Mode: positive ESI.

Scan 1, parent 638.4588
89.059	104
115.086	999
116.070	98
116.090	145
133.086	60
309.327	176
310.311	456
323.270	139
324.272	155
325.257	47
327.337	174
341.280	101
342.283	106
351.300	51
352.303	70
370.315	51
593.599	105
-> Small ions: 116.070 C5H10NO2+, 115.086 C5H11N2O+, 89.059 C4H9O2+. Formula: undetermined. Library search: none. Observed at 10.9 min.

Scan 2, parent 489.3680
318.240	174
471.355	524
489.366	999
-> Neutral losses: H2O to 471.355. Main product ions: 471.355 C27H48N2NaO3+, 318.240 C18H33NNaO2+. Tentative composition C27H50N2NaO4+. Estimated probability 0.76. Observed at 10.9 min.

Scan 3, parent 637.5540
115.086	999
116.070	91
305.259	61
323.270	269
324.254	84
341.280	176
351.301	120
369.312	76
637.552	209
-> Main product ions: 341.280 C19H37N2O3+, 323.270 C19H35N2O2+, 115.086 C5H11N2O+. C38H73N2O5+; most likely C38H72N2O5 as [M+H]+. No structure assigned. Likely class: Carboxylic acids and derivatives. Estimated probability 0.98. Observed at 10.9 min.
Candidates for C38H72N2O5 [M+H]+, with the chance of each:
  CCCCCCCCCC=CCCCCCCCC(=O)OC(CCCCCC)CCCCCCC(=O)NC(CCCN)C(=O)O 0.10
  CCCCCCCC=CCCCCCCCC(=O)OC(CCCCCCCC)CCCCCCC(=O)NC(CCCN)C(=O)O 0.08
  CCCCCCCCCCCC(CC(=O)NC(CCCN)C(=O)O)OC(=O)CCCCCCCCCC1CC1CCCCCC (in silico) 0.05
  none of these 0.77

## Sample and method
Organism: Burkholderia
Acquired on: Orbitrap ID-X
Preparation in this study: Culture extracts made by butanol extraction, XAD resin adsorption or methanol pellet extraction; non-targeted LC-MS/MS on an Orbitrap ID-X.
Medium: M20
Extract: butanol
Method: Orbitrap ID-X LC-MS/MS
Title: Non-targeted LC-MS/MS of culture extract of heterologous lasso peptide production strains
Keywords: Lasso Peptides, Heterologous Production, Natural Products
